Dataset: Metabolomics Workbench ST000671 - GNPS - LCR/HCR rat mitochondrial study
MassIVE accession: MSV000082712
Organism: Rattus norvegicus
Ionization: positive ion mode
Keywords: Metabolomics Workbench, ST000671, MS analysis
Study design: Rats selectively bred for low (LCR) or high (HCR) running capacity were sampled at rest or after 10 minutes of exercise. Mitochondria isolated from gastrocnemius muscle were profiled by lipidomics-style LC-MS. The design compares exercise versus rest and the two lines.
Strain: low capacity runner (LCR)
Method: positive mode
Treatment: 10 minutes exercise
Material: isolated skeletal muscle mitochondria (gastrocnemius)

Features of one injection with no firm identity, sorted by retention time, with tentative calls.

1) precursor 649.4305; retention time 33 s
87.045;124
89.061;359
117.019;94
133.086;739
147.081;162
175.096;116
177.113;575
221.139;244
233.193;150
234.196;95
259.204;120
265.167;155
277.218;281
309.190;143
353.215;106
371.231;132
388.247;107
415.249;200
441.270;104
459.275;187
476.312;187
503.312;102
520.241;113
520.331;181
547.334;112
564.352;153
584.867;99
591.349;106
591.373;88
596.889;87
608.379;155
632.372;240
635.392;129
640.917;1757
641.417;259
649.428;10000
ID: Low-mass fragments fit 133.086 C6H13O3+, 117.019 C4H5O4+. Often a marker: 133.086 (polyethylene glycol unit); isomers are possible.

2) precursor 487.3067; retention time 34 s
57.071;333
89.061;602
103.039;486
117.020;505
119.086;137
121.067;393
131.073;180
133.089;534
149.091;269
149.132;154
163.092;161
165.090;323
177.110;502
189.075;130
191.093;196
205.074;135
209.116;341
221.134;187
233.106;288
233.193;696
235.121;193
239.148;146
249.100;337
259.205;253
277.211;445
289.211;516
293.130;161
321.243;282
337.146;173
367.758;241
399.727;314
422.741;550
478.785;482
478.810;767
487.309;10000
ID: Low-mass fragments fit 149.132 C11H17+, 119.086 C9H11+, 103.039 C4H7O3+.

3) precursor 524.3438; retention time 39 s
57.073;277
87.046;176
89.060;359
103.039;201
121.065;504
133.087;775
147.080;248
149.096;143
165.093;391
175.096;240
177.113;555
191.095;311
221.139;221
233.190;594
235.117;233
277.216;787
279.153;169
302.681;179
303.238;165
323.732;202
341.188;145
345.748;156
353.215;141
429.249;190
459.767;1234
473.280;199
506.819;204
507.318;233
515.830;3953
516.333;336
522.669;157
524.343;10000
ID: Low-mass fragments fit 133.087 C6H13O3+, 103.039 C4H7O3+, 89.060 C4H9O2+. Often a marker: 133.087 (polyethylene glycol unit); isomers are possible.

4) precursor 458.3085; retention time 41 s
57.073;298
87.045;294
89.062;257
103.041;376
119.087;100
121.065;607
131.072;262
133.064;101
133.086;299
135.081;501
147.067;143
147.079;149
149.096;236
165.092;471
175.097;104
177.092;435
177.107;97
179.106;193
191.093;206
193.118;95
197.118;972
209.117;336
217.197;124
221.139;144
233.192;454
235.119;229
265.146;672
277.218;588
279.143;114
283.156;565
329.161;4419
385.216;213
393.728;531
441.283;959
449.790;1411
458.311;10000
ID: Neutral losses: NH3 to 441.283. Ion C24H44NO7+, likely [M+NH4]+ of C24H40O7; structure open. (p = 0.78).
Structure candidates for C24H40O7 [M+NH4]+, most likely first: CC(C)(C)CC(C)(C)c1ccc(OCCOCCOCCOCCOCC(=O)O)cc1 (in silico) (0.12); CCCCCC(C)(C)c1ccc(OCCOCCOCCOCCOCC(=O)O)cc1 (0.10); not listed (0.78)

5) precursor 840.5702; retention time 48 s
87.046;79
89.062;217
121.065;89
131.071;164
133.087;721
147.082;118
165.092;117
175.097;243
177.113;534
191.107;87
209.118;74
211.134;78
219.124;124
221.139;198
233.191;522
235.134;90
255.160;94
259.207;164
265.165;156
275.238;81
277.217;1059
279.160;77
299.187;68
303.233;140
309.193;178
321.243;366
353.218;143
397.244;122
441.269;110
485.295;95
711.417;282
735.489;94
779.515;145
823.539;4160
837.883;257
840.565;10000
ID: [M+NH4]+ of C42H78O15; best candidate, uncertain: Triton X-100.14, CC(C)(C)CC(C)(C)c1ccc(OCCOCCOCCOCCOCCOCCOCCOCCOCCOCCOCCOCCOCCOCCO)cc1. (p = 0.59).
Structure candidates for C42H78O15 [M+NH4]+, most likely first: Triton X-100.14, CC(C)(C)CC(C)(C)c1ccc(OCCOCCOCCOCCOCCOCCOCCOCCOCCOCCOCCOCCOCCOCCO)cc1 (0.59); CCCCCCCCc1ccc(OCCOCCOCCOCCOCCOCCOCCOCCOCCOCCOCCOCCOCCOCCO)cc1 (0.06); not listed (0.35)

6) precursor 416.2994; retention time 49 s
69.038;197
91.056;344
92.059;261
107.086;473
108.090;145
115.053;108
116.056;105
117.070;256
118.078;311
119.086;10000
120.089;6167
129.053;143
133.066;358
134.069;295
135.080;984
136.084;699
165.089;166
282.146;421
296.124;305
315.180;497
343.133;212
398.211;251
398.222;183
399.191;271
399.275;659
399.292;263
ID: Low-mass fragments fit 119.086 C9H11+.

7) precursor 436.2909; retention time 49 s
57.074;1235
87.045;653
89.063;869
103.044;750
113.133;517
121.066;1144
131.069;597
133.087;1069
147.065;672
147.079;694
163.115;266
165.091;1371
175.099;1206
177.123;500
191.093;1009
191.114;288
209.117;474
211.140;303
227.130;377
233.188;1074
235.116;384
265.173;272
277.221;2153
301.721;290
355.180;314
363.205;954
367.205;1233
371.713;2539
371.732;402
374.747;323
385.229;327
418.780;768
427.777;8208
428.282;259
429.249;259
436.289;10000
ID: Low-mass fragments fit 121.066 C8H9O+, 113.133 C8H17+, 87.045 C4H7O2+.

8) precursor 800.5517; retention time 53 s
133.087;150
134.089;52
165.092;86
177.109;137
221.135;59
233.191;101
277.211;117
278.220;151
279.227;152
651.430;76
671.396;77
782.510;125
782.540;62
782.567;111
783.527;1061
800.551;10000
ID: Neutral losses: NH3 to 783.527. Low-mass fragments fit 133.087 C6H13O3+.

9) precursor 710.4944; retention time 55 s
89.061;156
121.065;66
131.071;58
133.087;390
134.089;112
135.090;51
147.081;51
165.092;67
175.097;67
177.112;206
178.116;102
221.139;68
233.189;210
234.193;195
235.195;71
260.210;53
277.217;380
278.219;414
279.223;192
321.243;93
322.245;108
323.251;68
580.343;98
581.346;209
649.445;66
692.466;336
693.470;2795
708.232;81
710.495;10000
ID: Neutral losses: NH3 to 693.470. Tentative composition C36H70NO12+. What was isolated is the M+2 isotope of that ion. (p = 0.76)

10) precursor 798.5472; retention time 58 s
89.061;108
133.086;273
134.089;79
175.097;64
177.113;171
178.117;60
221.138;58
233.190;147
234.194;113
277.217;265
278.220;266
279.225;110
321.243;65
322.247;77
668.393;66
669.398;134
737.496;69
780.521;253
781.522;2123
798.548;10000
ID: Neutral losses: NH3 to 781.522. Tentative composition C40H78NO14+. What was isolated is the M+2 isotope of that ion. (p = 0.72)

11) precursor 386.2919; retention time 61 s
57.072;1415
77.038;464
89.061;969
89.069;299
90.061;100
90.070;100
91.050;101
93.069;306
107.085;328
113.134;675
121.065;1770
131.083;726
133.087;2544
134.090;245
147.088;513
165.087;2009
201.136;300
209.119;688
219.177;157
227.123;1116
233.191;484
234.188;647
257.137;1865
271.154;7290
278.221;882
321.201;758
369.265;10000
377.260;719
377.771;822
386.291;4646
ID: Neutral losses: NH3 to 369.265. Low-mass fragments fit 133.087 C6H13O3+. Often a marker: 133.087 (polyethylene glycol unit); isomers are possible. Ranked ion formulas (unconfirmed): C21H40NO5+ (score 0.33, explains 46%).

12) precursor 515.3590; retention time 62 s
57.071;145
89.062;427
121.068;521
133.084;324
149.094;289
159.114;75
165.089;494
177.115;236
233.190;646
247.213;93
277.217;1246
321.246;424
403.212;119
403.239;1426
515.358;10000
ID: Tentative composition C28H51O8+. This ion alone may not settle the call.

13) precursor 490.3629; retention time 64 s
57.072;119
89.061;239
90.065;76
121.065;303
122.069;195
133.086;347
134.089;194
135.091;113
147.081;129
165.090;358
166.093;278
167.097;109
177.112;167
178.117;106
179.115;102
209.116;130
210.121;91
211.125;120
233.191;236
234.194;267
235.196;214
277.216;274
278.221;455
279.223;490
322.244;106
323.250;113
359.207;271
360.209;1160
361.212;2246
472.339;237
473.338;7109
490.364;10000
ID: Neutral losses: NH3 to 473.338. Tentative composition C26H50NO7+. What was isolated is the M+2 isotope of that ion.

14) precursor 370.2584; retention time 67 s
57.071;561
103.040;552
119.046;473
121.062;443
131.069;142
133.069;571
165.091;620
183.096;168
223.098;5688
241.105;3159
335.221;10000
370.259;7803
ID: Neutral losses: H2O + NH3 to 335.221. Tentative composition C20H36NO5+. (p = 0.73)

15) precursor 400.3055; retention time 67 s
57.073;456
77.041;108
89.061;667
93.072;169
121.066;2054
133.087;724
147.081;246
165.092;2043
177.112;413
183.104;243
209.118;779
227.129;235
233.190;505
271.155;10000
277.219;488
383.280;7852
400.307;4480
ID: Neutral losses: NH3 to 383.280. [M+NH4]+ of C22H38O5; a weak lead is Triton X-45(n=4), CC(C)(C)CC(C)(C)c1ccc(OCCOCCOCCOCCO)cc1 or something close to it. (p = 0.52).
Structure candidates for C22H38O5 [M+NH4]+, most likely first: Triton X-45(n=4), CC(C)(C)CC(C)(C)c1ccc(OCCOCCOCCOCCO)cc1 (0.47); CCCCCC(C)(C)c1ccc(OCCOCCOCCOCCO)cc1 (0.03); not listed (0.50)

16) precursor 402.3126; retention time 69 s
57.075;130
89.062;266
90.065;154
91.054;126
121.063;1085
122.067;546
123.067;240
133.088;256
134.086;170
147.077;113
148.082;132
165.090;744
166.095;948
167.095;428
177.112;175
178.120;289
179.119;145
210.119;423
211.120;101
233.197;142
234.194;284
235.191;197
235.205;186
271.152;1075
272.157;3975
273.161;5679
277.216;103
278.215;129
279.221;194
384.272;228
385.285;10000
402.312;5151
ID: Tentative composition C22H42NO5+. What was isolated is the M+2 isotope of that ion.
